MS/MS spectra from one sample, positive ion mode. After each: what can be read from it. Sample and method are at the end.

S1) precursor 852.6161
85.0676,"4"
113.1042,"4"
184.0523,"100"
185.0560,"10"
415.3127,"5"
546.1839,"7"
665.5894,"10"
666.5928,"6" = C41H81NO3P+
667.6036,"64" = C45H79O3+
668.6065,"42"
669.6083,"10"
849.5981,"7"
850.5839,"6"
850.6753,"14"
Call: Tentative composition C48H87NO9P+. Estimated probability 0.52. Retention time: 9.7 min.

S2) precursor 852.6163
85.0678,"9"
127.1220,"5"
184.0519,"100"
185.0569,"7"
428.3097,"5"
665.5829,"11" = C38H82O6P+
666.5892,"6"
667.6025,"82" = C45H79O3+
668.6074,"45"
669.6103,"13"
708.4702,"5"
849.6059,"8"
850.5902,"7"
850.6789,"13"
Call: Tentative composition C48H87NO9P+. Estimated probability 0.52. Retention time: 9.7 min.

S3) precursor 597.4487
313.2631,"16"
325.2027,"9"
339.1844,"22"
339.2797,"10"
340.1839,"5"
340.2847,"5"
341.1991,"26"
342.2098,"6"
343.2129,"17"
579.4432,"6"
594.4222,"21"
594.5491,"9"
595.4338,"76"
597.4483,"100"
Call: Formula candidates: C33H61N2O7+, score 0.10. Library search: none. Retention time: 9.8 min.

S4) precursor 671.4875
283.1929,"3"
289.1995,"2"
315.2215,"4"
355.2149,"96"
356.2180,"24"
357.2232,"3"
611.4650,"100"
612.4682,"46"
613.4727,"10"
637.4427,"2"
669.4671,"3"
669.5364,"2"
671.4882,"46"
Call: [M+Na]+ of C39H68O7; a weak lead is Uvaricin, CCCCCCCCCCC(OC(C)=O)C1CCC(C2CCC(C(O)CCCCCCCCCCCCC3=CC(C)OC3=O)O2)O1 or something close to it. Retention time: 10.0 min.

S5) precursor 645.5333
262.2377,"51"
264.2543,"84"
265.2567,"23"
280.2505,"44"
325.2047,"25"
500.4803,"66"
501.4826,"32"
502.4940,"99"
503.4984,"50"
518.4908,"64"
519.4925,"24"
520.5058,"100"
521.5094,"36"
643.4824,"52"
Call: No formula scored well. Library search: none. Retention time: 10.0 min.

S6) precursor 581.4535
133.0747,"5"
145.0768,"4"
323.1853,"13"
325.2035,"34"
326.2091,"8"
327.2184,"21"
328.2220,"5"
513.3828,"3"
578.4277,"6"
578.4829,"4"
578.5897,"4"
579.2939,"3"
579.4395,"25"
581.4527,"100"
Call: No formula scored well. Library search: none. Retention time: 10.0 min.

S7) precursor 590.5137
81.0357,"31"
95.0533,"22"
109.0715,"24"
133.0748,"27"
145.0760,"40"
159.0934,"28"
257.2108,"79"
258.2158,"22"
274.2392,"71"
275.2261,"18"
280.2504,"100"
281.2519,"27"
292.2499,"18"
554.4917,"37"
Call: Mass differences fit 2 H2O to 554.4917. No formula scored well. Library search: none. Retention time: 10.0 min.

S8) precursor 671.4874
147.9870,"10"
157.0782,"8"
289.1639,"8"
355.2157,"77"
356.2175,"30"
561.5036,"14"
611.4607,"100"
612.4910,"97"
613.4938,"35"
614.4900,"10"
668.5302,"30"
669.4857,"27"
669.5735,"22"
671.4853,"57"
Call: Tentative composition C39H68NaO7+. This scan alone may not settle the call. Retention time: 10.1 min.

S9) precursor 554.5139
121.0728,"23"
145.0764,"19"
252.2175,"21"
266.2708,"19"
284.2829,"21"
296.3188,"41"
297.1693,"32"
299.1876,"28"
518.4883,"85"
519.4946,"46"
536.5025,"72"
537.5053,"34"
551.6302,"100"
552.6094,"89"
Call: Mass differences fit H2O to 536.5025. No formula scored well. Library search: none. Retention time: 10.2 min.

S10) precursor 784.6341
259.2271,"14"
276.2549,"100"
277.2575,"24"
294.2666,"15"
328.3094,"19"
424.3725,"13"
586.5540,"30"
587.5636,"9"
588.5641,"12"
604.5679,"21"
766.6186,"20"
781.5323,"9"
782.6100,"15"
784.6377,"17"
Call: Mass differences fit C6H12O6 to 604.5679. No formula scored well. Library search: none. Retention time: 10.5 min.

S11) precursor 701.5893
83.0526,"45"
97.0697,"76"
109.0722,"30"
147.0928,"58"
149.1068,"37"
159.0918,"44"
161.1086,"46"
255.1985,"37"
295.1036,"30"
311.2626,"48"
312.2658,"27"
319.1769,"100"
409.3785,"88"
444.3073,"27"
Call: Fragments with one fitting formula: 149.1068 C9H13N2+. No formula scored well. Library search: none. Retention time: 10.6 min.

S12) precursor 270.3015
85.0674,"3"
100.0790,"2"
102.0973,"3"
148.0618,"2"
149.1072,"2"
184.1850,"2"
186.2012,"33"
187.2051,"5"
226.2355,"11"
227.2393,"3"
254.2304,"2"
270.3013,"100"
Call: No formula scored well. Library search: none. Retention time: 10.7 min.

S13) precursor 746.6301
104.0761,"3"
136.9929,"2"
182.0568,"19" = C9H10O4+•
183.0613,"3"
184.0515,"11" = C12H8O2+•
185.0550,"2"
383.3559,"2" = C27H45N+•
685.4647,"8"
689.5005,"2"
743.5839,"7"
744.4543,"2"
744.5464,"4"
744.6041,"6"
746.6274,"100" = C46H84NO6+ precursor
Call: Tentative composition C46H84NO6+. Estimated probability 0.57. Retention time: 10.8 min.

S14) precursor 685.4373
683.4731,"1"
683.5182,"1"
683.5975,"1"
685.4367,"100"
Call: Composition C42H63NaO4P+; not identified further. Another ion of the same compound would help confirm this. Retention time: 11.0 min.

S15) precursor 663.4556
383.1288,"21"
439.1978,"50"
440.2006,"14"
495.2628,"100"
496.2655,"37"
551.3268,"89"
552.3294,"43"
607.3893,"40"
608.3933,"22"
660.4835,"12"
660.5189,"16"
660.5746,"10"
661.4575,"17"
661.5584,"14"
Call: Composition C42H64O4P+; not identified further. This scan alone may not settle the call. Retention time: 11.1 min.

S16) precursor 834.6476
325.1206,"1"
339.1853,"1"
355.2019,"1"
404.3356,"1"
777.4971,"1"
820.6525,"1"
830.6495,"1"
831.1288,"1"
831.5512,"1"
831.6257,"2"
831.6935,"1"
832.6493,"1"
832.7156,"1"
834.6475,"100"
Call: Tentative composition C47H89NNaO9+. Another ion of the same compound would help confirm this. Retention time: 11.2 min.

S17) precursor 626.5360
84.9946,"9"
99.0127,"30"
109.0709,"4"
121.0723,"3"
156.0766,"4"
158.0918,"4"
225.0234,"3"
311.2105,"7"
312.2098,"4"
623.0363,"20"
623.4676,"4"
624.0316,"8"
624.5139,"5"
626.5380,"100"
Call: Fragments with one fitting formula: 158.0918 C6H12N3O2+, 156.0766 C6H10N3O2+. No formula scored well. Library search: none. Retention time: 11.3 min.

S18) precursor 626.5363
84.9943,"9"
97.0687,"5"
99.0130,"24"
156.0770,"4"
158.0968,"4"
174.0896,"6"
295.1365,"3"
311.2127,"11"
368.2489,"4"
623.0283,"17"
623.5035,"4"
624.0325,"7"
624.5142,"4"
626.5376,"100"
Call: Fragments with one fitting formula: 158.0968 C11H12N+, 156.0770 C6H10N3O2+. No formula scored well. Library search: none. Retention time: 11.3 min.

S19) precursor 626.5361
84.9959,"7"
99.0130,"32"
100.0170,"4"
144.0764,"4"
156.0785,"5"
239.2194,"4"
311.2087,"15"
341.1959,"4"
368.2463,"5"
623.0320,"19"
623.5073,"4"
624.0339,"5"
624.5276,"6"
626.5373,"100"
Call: Fragments with one fitting formula: 144.0764 C5H10N3O2+. No formula scored well. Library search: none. Retention time: 11.3 min.

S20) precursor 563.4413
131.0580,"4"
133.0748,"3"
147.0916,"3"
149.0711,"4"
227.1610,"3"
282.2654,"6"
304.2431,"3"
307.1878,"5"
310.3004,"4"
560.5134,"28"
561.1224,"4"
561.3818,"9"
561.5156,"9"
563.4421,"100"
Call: No formula scored well. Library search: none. Retention time: 11.6 min.

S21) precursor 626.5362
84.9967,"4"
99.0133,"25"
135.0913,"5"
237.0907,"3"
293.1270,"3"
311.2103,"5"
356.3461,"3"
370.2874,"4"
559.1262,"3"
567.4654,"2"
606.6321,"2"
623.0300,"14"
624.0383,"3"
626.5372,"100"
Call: Fragments with one fitting formula: 135.0913 C8H11N2+. No formula scored well. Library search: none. Retention time: 11.8 min.

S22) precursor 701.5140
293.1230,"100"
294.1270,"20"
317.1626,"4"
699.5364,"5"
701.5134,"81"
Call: Formula candidates: C38H73N2O7S+, score 0.33. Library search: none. Retention time: 12.1 min.

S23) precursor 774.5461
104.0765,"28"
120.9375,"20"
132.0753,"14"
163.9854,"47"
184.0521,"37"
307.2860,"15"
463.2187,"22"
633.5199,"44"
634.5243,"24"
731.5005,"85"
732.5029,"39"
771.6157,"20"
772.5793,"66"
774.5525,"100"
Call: No formula scored well. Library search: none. Retention time: 12.1 min.

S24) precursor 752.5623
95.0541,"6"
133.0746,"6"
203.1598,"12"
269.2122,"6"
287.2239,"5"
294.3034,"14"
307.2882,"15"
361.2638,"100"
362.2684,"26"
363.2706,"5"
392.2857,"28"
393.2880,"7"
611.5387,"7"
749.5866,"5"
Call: Composition C43H79NO7P+; not identified further. This scan alone may not settle the call. Retention time: 12.1 min.

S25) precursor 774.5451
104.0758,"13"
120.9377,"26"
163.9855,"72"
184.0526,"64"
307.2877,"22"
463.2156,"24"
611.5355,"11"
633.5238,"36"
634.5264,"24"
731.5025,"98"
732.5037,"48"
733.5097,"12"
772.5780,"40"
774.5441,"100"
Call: Tentative composition C43H78NNaO7P+. Another ion of the same compound would help confirm this. Retention time: 12.1 min.

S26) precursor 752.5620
119.0569,"5"
121.0735,"6"
133.0737,"6"
147.0920,"5"
203.1595,"11"
269.2114,"5" = C16H29O3+
294.3028,"10"
307.2877,"13"
361.2642,"100"
362.2678,"29"
392.2846,"31"
393.2871,"9"
611.5412,"11" = C41H71O3+
689.5000,"5"
Call: Tentatively the lipid PE O-38:5 (C43H78NO7P, [M+H]+). This scan alone may not settle the call. Estimated probability 0.69. Retention time: 12.2 min.

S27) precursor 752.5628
119.0559,"6"
121.0731,"6"
203.1593,"12"
269.2115,"8" = C16H29O3+
294.3023,"8"
307.2876,"15"
361.2649,"100"
362.2677,"30"
392.2851,"31"
393.2881,"7"
611.5442,"12"
687.4852,"23"
688.4898,"8"
689.4965,"32"
Call: Tentatively the lipid PE O-38:5 (C43H78NO7P, [M+H]+). This scan alone may not settle the call. Estimated probability 0.61. Retention time: 12.2 min.

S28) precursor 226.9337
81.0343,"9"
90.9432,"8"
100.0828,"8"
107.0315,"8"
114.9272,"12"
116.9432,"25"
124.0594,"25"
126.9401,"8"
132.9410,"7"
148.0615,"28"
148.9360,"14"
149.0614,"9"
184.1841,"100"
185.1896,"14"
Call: Likely inorganic or metal-containing ion. This scan alone may not settle the call. Estimated probability 0.78. Retention time: 12.2 min.

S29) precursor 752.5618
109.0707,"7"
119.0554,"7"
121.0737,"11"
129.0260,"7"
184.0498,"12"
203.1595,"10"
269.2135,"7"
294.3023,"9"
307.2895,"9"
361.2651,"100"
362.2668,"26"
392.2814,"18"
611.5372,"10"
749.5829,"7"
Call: Tentatively the lipid PE O-38:5 (C43H78NO7P, [M+H]+). This scan alone may not settle the call. Estimated probability 0.64. Retention time: 12.3 min.

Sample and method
Source: Sarcophyton trocheliophorum
Mass spectrometer: maXis
Study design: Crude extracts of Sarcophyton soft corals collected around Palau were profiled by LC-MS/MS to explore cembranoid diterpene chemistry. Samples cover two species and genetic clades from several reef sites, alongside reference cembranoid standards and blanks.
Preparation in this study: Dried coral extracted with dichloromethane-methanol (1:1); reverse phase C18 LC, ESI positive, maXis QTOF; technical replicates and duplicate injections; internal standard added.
Method: C18 reverse phase, ESI positive, maXis
Material: soft coral crude extract
Setting: West Channel
Latitude and longitude as deposited: 7.54 N, 134.47 E
Extract: dichloromethane-methanol (1:1)
Study: Sarcophyton coral samples from Palau
